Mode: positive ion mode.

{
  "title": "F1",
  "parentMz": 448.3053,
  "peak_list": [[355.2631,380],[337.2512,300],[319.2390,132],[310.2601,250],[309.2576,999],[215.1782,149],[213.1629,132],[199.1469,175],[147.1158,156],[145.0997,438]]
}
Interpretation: Ion formula C26H42NO5+; adduct and structure open. Class: Steroids and steroid derivatives. Retention 301 s.
Assigned peaks: 145.0997 = C11H13+ | 147.1158 = C11H15+ | 199.1469 = C15H19+ | 213.1629 = C16H21+ | 215.1782 = C16H23+ | 319.2390 = C24H31+ loss of C2H11NO5 | 337.2512 = C24H33O+ loss of C2H9NO4

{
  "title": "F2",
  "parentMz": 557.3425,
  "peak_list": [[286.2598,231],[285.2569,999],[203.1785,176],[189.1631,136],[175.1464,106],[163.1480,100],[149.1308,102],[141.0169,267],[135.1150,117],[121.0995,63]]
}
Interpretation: Ion C28H49N2O9+, likely [M+NH4]+ of C28H45NO9; structure open. Retention 302 s.

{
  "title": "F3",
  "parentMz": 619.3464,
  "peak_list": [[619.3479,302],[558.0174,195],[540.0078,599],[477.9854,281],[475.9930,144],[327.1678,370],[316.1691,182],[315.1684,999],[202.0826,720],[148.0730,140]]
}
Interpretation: Tentatively Stercobilinogen, CCC1C(=O)NC(Cc2[nH]c(Cc3[nH]c(CC4NC(=O)C(C)C4CC)c(C)c3CCC(=O)O)c(CCC(=O)O)c2C)C1C (C33H48N4O6, [M+Na]+). This scan alone may not settle the call. Retention 319 s.
Chance of each structure for C33H48N4O6 [M+Na]+: 0.66 Stercobilinogen, CCC1C(=O)NC(Cc2[nH]c(Cc3[nH]c(CC4NC(=O)C(C)C4CC)c(C)c3CCC(=O)O)c(CCC(=O)O)c2C)C1C | 0.34 not listed
Assigned peaks: 148.0730 = C7H8N4+• | 202.0826 = C10H13NNaO2+

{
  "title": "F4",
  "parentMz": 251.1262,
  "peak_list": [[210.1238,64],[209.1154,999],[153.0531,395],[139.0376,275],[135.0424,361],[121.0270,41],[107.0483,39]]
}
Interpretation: Ion C14H19O4+, likely [M+H]+ of C14H18O4; structure open. Retention 321 s.
Assigned peaks: 121.0270 = C7H5O2+ loss of C7H14O2 | 135.0424 = C8H7O2+ loss of C6H12O2 | 139.0376 = C7H7O3+ loss of C7H12O | 153.0531 = C8H9O3+ loss of C6H10O | 209.1154 = C12H17O3+ loss of C2H2O

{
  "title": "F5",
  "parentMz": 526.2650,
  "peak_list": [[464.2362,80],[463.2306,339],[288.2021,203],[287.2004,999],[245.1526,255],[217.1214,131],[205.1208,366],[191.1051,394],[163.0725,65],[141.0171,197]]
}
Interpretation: Ion C26H40NO10+, likely [M+NH4]+ of C26H36O10; structure open. Class: Prenol lipids. Retention 322 s.
Assigned peaks: 141.0171 = C6H5O4+ | 163.0725 = C10H11O2+ | 191.1051 = C12H15O2+ | 205.1208 = C13H17O2+ | 217.1214 = C14H17O2+ | 245.1526 = C16H21O2+ | 463.2306 = C25H35O8+ loss of CH5NO2

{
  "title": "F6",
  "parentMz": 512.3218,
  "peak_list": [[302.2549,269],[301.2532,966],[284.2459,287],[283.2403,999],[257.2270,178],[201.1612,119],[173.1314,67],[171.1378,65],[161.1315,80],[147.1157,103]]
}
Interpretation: Ion formula C27H46NO8+; adduct and structure open. This scan alone may not settle the call. Retention 327 s.

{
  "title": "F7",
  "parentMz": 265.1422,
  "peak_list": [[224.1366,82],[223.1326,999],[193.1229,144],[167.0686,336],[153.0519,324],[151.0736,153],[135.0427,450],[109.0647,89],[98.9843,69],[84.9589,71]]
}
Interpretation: Ion formula probably C15H21O4+. Another ion of the same compound would help confirm this. Retention 366 s.
Assigned peaks: 109.0647 = C7H9O+ loss of C8H12O3 | 135.0427 = C8H7O2+ loss of C7H14O2 | 151.0736 = C9H11O2+ loss of C6H10O2 | 153.0519 = C8H9O3+ loss of C7H12O | 167.0686 = C9H11O3+ loss of C6H10O

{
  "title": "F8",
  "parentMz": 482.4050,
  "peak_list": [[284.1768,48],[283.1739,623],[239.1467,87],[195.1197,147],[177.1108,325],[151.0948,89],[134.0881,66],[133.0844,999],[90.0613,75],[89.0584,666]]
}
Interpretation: Ion C25H56NO7+, likely [M+NH4]+ of C25H52O7; structure open. Class: Organooxygen compounds. Retention 447 s.
Chance of each structure for C25H52O7 [M+NH4]+: 0.27 CCCCCCCCCCCCCOCCOCCOCCOCCOCCOCCO | 0.08 CCCCCCCCCCCC(C)OCCOCCOCCOCCOCCOCCO (in silico) | 0.65 not listed
Assigned peaks: 151.0948 = C6H15O4+ | 195.1197 = C8H19O5+ | 239.1467 = C10H23O6+ | 283.1739 = C12H27O7+ loss of C13H29N

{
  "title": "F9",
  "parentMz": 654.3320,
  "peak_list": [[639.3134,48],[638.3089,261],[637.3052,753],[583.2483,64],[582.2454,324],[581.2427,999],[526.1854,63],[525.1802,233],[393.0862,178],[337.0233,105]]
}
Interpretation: Not annotated. Retention 486 s.

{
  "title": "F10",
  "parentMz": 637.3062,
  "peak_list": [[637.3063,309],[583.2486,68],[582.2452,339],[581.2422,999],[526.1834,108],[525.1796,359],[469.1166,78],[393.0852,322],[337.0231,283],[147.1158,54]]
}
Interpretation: Losses from the precursor: C4H8 to 581.2422. By mass alone: 147.1158 C11H15+. Ranked ion formulas (unconfirmed): C29H49O15+ 0.39. Retention 487 s.

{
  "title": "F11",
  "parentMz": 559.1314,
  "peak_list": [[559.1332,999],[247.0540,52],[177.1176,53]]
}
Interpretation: Reads as siloxane background ion. This scan alone may not settle the call. Retention 496 s.

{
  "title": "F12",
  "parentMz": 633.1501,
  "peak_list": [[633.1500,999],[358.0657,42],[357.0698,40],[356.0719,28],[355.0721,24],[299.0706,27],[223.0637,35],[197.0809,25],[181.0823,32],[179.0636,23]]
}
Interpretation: Reads as siloxane background ion. This scan alone may not settle the call. Retention 529 s.

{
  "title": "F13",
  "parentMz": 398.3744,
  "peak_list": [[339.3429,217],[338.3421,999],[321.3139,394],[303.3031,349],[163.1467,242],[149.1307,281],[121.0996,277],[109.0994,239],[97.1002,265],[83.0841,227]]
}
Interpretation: By mass alone: 163.1467 C12H19+, 149.1307 C11H17+, 121.0996 C9H13+, 97.1002 C7H13+, 83.0841 C6H11+. Retention 547 s.

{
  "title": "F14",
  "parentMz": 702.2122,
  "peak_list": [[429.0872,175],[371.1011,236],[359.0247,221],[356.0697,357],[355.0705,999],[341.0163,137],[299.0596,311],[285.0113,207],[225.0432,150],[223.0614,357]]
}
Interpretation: Reads as siloxane background ion. Retention 557 s.

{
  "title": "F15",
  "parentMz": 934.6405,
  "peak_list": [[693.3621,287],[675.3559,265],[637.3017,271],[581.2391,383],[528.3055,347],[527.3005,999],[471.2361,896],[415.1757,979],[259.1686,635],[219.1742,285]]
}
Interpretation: Ion formula probably C56H88NO10+. This scan alone may not settle the call. Retention 565 s.
Assigned peaks: 415.1757 = C26H25NO4+•

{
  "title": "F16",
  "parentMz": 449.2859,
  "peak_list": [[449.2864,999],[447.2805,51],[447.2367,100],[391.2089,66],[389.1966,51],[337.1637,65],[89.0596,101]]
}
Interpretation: Ion formula probably C24H42NaO6+. Another ion of the same compound would help confirm this. Retention 597 s.

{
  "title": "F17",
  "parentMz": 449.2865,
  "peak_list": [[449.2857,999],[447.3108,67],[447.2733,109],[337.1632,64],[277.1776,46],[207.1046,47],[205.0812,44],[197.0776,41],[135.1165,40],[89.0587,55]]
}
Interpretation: Ion C24H42NaO6+, likely [M+Na]+ of C24H42O6; structure open. Another ion of the same compound would help confirm this. Retention 628 s.
Assigned peaks: 135.1165 = C10H15+ | 205.0812 = C10H14NaO3+ | 277.1776 = C17H25O3+ loss of C7H17NaO3 | 449.2857 = C24H42NaO6+ precursor

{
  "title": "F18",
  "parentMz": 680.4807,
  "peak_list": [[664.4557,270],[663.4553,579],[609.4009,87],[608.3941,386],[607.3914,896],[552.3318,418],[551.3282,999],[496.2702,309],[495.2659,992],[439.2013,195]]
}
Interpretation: Ion formula probably C42H67NO4P+. Retention 654 s.

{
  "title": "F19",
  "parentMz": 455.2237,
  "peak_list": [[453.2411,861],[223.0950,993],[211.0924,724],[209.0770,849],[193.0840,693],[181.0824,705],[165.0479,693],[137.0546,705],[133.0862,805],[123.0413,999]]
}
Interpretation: Ion formula probably C23H31N6O2S+. This scan alone may not settle the call. Retention 668 s.
Assigned peaks: 123.0413 = C5H5N3O+• | 181.0824 = C6H9N6O+ | 209.0770 = C7H9N6O2+ | 211.0924 = C7H11N6O2+

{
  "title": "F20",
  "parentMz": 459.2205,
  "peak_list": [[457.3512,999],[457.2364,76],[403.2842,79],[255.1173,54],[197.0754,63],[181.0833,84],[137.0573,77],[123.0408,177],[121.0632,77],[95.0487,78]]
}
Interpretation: Probably not a sample metabolite as such: magnesium adduct ion, MgC16H38N3O8Cl+. This scan alone may not settle the call. Retention 672 s.

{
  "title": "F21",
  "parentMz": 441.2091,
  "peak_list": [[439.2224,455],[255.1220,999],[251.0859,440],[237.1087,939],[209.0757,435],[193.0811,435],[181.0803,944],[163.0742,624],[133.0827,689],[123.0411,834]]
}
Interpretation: Ion formula probably C20H34NaO9+. This scan alone may not settle the call. Retention 674 s.
Assigned peaks: 123.0411 = C5H8NaO2+ | 163.0742 = C10H11O2+ | 181.0803 = C8H14NaO3+ | 193.0811 = C9H14NaO3+ | 209.0757 = C9H14NaO4+ | 251.0859 = C11H16NaO5+ loss of C9H18O4

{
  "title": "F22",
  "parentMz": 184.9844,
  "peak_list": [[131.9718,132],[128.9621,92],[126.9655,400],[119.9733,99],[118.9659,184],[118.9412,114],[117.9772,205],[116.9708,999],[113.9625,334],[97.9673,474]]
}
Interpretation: Reads as inorganic or metal-containing ion. Retention 733 s.

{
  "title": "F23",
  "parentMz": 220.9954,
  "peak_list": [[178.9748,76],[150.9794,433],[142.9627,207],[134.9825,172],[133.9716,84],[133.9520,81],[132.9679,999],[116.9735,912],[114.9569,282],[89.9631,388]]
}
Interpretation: Reads as inorganic or metal-containing ion. Retention 741 s.

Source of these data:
Species: Homo sapiens
Instrument: maXis
Study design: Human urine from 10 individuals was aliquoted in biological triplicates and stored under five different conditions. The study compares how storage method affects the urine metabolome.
Treatment: shipping simulation
Material: urine
Dataset: Urine Storage Study 5.16.22
Tags: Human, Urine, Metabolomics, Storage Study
